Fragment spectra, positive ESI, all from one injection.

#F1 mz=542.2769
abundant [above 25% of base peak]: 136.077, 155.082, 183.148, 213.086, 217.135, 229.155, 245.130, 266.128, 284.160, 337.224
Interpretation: Not annotated. RT 282 s.

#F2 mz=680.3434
abundant [above 25% of base peak]: 110.070 [C5H8N3+], 120.082 [C8H10N+], 183.147, 226.117, 229.154 [C11H21N2O3+], 266.122, 326.207, 327.144 [C17H19N4O3+], 355.141, 527.279
Interpretation: Ion formula probably C39H46N5O6+. (p = 0.51). RT 284 s.

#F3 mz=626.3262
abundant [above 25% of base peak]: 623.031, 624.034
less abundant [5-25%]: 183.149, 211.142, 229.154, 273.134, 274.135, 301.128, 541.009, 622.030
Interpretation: Ion C31H44N7O7+, likely [M+H]+ of C31H43N7O7; structure open. Some main peaks are unassigned, so the spectrum may be mixed. RT 285 s.

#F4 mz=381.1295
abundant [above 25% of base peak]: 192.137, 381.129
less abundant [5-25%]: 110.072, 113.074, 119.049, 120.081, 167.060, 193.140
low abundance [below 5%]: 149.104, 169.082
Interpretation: Ion formula probably C20H22NaO6+. This ion alone may not settle the call. RT 286 s.

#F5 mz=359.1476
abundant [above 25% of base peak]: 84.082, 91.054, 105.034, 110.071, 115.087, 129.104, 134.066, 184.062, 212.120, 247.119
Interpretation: Small ions: 115.087 C5H11N2O+, 84.082 C5H10N+. Possible markers: 84.082 (lysine or pipecolate immonium). RT 287 s.

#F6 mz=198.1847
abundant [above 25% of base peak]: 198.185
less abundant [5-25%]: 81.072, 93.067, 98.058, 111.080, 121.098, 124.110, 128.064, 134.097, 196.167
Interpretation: Ion formula probably C12H24NO+. RT 295 s.

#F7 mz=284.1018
abundant [above 25% of base peak]: 167.060 [C11H7N2+], 185.071 [C11H9N2O+ loss of C4H5NO2]
less abundant [5-25%]: 103.053 [C8H7+], 110.073, 120.081 [C8H10N+], 140.051 [C10H6N+], 168.062, 195.053, 213.067 [C12H9N2O2+ loss of C3H5NO], 225.129
Interpretation: [M+H]+ of C15H13N3O3; best candidate, uncertain: 2-(9H-pyrido[3,4-b]indole-3-carbonylamino)propanoic acid, CC(NC(=O)c1cc2c(cn1)[nH]c1ccccc12)C(=O)O. (p = 0.68). RT 298 s.
Possible structures for C15H13N3O3 [M+H]+ (probability): 2-(9H-pyrido[3,4-b]indole-3-carbonylamino)propanoic acid, CC(NC(=O)c1cc2c(cn1)[nH]c1ccccc12)C(=O)O: 0.68; other: 0.32

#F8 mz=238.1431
abundant [above 25% of base peak]: 136.111 [C9H14N+], 148.075 [C9H10NO+ loss of C4H10O2], 178.122 [C11H16NO+ loss of C2H4O2], 179.128
less abundant [5-25%]: 109.064 [C7H9O+], 119.086 [C9H11+], 131.082, 150.127 [C10H16N+ loss of C3H4O3], 162.139, 238.144 [C13H20NO3+ (precursor)]
Interpretation: Ion formula probably C13H20NO3+. (p = 0.57). RT 299 s.

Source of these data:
Source given for the study: environmental samples
Mass spectrometer: maXis
Preparation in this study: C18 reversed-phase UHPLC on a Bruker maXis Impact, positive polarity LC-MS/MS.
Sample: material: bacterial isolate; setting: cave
Title: Cave Bacteria Metabolic Profiling
Keywords: Cave Bacteria
MassIVE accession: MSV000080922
